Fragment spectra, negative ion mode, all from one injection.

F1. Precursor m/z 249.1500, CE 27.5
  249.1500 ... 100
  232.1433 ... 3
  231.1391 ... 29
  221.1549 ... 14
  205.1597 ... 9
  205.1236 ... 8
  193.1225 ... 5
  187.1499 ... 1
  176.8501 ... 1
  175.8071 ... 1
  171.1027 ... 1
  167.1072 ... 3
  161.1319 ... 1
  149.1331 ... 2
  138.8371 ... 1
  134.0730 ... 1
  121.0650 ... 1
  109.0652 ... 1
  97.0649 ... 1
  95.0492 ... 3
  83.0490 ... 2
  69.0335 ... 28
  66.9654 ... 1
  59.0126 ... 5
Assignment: Mass differences fit H2O to 231.1391, CO to 221.1549, CO2 to 205.1597.

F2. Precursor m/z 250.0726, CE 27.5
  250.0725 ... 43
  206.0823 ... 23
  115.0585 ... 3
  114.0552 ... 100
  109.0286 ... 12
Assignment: Ion formula probably C12H12NO5-.

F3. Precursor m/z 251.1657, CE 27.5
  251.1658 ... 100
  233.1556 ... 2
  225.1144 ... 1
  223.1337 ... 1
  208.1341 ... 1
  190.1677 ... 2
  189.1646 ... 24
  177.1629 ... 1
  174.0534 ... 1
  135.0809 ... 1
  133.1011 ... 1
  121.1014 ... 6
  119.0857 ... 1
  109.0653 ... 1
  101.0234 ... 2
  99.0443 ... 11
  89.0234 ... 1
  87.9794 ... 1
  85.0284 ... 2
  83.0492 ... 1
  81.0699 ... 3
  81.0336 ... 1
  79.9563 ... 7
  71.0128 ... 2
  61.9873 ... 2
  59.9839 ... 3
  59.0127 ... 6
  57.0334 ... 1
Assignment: Likely formula C15H24O3 ([M-H]-, ion C15H23O3-).

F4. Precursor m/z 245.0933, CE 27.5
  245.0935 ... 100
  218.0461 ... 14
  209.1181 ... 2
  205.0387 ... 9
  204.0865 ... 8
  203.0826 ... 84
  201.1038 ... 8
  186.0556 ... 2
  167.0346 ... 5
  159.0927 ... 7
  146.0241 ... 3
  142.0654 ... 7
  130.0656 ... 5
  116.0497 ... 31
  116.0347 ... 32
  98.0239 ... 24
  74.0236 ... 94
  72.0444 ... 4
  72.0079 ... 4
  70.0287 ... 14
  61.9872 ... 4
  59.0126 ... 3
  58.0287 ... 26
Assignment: Ion formula probably C13H13N2O3-. This spectrum alone may not be enough to confirm it.

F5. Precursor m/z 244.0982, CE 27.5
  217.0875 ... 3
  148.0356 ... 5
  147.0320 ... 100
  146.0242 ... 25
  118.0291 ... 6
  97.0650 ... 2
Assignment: Ion formula probably C14H14NO3-. Confidence 0.52.
Annotated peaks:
  m/z 147.0320 C8H5NO2-•
Chance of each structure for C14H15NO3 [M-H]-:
  3-hydroxy-3-(2-oxocyclohexyl)-1H-indol-2-one, O=C1CCCCC1C1(O)C(=O)Nc2ccccc21 0.43
  other 0.57

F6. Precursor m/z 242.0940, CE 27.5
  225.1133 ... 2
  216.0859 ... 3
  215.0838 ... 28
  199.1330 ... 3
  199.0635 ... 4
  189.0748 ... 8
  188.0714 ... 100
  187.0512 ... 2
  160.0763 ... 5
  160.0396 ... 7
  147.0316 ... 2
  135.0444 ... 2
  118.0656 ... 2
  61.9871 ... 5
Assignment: Ion formula probably C13H12N3O2-. Confidence 0.71.
Annotated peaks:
  m/z 160.0763 C10H10NO-
  m/z 188.0714 C11H10NO2-
  m/z 215.0838 C12H11N2O2-

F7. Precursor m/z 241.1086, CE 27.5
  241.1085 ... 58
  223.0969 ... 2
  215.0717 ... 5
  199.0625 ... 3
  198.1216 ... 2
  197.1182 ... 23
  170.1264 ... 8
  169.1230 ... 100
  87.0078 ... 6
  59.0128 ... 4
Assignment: A weak lead: FA 12:3;O3, C12H18O5, [M-H]-. Confidence 0.75.
Annotated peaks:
  m/z 169.1230 C10H17O2-
  m/z 197.1182 C11H17O3-
  m/z 241.1085 C12H17O5- precursor

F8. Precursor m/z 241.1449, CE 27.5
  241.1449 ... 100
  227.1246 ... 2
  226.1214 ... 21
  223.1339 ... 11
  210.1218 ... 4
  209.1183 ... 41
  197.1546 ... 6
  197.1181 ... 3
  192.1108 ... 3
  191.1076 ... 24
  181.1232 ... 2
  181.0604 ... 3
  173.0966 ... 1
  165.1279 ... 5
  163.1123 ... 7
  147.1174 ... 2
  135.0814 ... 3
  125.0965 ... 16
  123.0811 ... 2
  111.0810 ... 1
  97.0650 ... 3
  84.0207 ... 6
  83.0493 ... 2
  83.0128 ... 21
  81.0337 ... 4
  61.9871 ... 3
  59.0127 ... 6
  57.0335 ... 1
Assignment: Mass differences fit H2O to 223.1339, CH4O to 209.1183, CO2 to 197.1546. Candidate ion formulas, none certain: C13H21O4- (score 0.94, explains 45%). Top candidate: [M-H]- of C13H22O4. Assuming C13H21O4-: fragments: 223.1339 C13H19O3-, 209.1183 C12H17O3-, 197.1546 C12H21O2-, 197.1181 C11H17O3-, 191.1076 C12H15O2-, 181.1232 C11H17O2-, 163.1123 C11H15O-, 147.1174 C11H15-, 135.0814 C9H11O-, 125.0965 C8H13O-.

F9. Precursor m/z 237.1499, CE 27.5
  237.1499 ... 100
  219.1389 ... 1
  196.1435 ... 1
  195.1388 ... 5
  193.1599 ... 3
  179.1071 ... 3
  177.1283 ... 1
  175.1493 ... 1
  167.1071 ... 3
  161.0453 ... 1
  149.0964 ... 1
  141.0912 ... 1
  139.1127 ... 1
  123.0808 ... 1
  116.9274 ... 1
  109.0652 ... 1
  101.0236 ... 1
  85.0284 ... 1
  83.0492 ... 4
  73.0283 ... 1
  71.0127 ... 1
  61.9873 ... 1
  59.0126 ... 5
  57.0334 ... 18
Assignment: Mass differences fit C2H2O to 195.1388, CO2 to 193.1599.

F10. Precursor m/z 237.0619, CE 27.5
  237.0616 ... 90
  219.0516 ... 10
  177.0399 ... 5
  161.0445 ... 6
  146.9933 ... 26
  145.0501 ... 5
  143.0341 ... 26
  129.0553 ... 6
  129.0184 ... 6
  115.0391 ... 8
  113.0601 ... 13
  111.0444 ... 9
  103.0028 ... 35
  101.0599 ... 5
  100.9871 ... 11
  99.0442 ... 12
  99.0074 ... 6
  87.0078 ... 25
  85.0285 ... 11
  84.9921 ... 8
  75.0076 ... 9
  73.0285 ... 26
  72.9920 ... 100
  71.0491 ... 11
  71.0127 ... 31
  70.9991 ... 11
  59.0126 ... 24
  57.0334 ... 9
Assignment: Likely formula C8H14O8 ([M-H]-, ion C8H13O8-).

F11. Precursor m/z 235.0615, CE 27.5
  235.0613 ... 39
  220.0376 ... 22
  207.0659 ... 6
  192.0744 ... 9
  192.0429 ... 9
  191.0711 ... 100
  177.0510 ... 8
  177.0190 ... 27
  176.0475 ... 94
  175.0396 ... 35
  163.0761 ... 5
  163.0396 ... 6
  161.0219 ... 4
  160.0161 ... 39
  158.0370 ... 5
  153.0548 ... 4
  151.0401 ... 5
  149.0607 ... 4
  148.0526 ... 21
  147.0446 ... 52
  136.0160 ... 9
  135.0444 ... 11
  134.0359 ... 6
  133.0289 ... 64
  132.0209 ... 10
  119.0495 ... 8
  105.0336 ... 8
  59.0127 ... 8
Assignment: Mass differences fit CO2 to 191.0711, C2H4O2 to 175.0396.

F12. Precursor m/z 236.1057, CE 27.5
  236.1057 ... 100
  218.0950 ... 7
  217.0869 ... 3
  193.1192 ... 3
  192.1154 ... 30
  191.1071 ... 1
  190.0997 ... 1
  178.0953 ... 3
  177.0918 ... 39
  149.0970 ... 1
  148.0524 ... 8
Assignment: Mass differences fit H2O to 218.0950, CO2 to 192.1154.

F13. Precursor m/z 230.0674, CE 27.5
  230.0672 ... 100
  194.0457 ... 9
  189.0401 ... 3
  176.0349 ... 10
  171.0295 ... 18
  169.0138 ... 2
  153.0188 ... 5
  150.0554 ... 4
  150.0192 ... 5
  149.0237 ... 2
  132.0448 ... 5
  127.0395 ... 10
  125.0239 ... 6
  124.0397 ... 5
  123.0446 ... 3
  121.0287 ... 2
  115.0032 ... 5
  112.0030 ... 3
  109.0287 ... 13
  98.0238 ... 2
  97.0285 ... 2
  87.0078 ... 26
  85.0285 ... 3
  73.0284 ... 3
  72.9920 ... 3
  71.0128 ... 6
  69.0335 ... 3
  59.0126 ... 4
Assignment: Mass differences fit 2 H2O to 194.0457, 3 H2O to 176.0349.

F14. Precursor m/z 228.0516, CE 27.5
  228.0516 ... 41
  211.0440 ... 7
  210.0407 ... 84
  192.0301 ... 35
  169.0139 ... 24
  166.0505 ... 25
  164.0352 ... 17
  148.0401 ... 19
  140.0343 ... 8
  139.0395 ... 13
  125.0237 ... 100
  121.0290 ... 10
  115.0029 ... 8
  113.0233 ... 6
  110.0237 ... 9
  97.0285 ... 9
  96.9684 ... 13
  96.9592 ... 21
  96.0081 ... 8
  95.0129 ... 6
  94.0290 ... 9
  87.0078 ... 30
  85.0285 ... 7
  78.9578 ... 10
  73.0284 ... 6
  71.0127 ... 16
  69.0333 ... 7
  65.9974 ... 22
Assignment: Mass differences fit H2O to 210.0407, 2 H2O to 192.0301, CH2O2 + H2O to 164.0352.

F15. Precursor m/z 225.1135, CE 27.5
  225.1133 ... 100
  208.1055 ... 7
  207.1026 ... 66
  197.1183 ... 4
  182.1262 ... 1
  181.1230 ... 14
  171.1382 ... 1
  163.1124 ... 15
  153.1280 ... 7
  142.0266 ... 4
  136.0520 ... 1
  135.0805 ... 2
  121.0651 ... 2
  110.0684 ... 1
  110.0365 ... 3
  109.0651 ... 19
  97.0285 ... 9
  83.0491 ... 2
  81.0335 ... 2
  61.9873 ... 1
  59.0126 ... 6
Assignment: Ion formula probably C12H17O4-. This spectrum alone may not be enough to confirm it. Confidence 0.76.
Annotated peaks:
  m/z 153.1280 C10H17O-
  m/z 163.1124 C11H15O-
  m/z 181.1230 C11H17O2-
  m/z 197.1183 C11H17O3-
  m/z 207.1026 C12H15O3-
  m/z 225.1133 C12H17O4- precursor

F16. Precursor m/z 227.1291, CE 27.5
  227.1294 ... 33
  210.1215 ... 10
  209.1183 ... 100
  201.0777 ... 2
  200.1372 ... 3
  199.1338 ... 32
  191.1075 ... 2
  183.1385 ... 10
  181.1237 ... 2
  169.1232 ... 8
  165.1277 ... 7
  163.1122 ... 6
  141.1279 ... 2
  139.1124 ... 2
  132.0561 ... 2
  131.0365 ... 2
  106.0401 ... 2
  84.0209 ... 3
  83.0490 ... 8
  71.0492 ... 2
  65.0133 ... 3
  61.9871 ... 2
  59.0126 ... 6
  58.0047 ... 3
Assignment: Ion formula probably C12H19O4-. This spectrum alone may not be enough to confirm it. Confidence 0.84.
Annotated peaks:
  m/z 169.1232 C10H17O2-
  m/z 183.1385 C11H19O2-
  m/z 199.1338 C11H19O3-
  m/z 209.1183 C12H17O3-
  m/z 227.1294 C12H19O4- precursor

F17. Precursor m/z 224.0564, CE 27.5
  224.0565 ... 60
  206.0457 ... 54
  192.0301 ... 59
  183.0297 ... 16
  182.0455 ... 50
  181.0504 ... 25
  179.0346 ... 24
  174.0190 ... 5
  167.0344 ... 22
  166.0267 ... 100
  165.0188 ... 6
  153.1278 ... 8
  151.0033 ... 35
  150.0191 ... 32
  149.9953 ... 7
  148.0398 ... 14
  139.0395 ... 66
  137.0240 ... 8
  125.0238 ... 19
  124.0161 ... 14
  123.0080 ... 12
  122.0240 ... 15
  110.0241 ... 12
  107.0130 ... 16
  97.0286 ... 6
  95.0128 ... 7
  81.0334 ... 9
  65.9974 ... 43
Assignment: Ion formula probably C10H10NO5-. Confidence 0.53.
Annotated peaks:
  m/z 110.0241 C5H4NO2-
  m/z 124.0161 C6H4O3-•
  m/z 125.0238 C6H5O3-
  m/z 137.0240 C7H5O3-
  m/z 139.0395 C7H7O3-
  m/z 148.0398 C8H6NO2-
  m/z 150.0191 C7H4NO3-
  m/z 165.0188 C8H5O4-
  m/z 166.0267 C8H6O4-•
  m/z 167.0344 C8H7O4-
  m/z 179.0346 C9H7O4-
  m/z 181.0504 C9H9O4-
  m/z 182.0455 C8H8NO4-
  m/z 183.0297 C8H7O5-
  m/z 192.0301 C9H6NO4-
  m/z 206.0457 C10H8NO4-
  m/z 224.0565 C10H10NO5- precursor

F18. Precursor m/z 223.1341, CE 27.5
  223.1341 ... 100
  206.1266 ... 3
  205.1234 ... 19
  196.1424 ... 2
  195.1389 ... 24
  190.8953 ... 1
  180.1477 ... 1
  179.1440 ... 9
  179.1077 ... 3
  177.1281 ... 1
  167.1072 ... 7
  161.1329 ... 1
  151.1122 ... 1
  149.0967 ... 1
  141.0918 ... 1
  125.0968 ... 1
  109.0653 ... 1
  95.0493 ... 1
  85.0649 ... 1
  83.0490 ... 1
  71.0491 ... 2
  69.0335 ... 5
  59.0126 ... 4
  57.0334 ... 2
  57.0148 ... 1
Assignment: Ion formula probably C13H19O3-. This spectrum alone may not be enough to confirm it. Confidence 0.83.
Annotated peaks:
  m/z 109.0653 C7H9O-
  m/z 125.0968 C8H13O-
  m/z 149.0967 C10H13O-
  m/z 167.1072 C10H15O2-
  m/z 177.1281 C12H17O-
  m/z 179.1077 C11H15O2-
  m/z 179.1440 C12H19O-
  m/z 195.1389 C12H19O2-
  m/z 205.1234 C13H17O2-
  m/z 223.1341 C13H19O3- precursor

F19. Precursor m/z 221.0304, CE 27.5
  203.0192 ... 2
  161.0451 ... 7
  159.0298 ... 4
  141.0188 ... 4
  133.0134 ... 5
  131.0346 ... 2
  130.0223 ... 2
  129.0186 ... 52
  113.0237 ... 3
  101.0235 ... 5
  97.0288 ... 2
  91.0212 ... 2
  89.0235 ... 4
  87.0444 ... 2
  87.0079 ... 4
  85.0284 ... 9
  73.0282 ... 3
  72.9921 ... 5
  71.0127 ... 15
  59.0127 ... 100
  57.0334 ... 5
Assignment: Ion formula probably C7H9O8-. This spectrum alone may not be enough to confirm it.

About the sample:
Organism listed for the study: Macadamia ternifolia
MS platform: Q Exactive
Dataset: Reference metabolome of Macadamia ternifolia, several tissues, redundant spectra removed
